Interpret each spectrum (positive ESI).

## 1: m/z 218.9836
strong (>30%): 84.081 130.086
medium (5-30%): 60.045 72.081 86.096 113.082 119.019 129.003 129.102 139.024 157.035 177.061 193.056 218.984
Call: Ion formula probably C7H4N2NaO3S+. The call may need more than this one scan. Some main peaks are unassigned, so the spectrum may be mixed. Eluted at 14 s.

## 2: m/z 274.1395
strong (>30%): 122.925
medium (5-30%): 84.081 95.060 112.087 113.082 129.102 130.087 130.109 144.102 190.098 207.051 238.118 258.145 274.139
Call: Ion formula probably C11H20N3O5+. Another ion of the same compound would help confirm this. Eluted at 14 s.

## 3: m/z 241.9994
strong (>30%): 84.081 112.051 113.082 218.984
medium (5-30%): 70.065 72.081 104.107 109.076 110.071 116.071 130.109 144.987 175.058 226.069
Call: Likely inorganic or metal-containing ion. This scan alone may not settle the call. Confidence 0.76. Eluted at 15 s.

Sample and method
Source: Homo sapiens
Instrument: Q Exactive
Clinical group: schizophrenia
Material: stool
Method: positive mode, Q Exactive
Data set: Schizophrenia and aging study
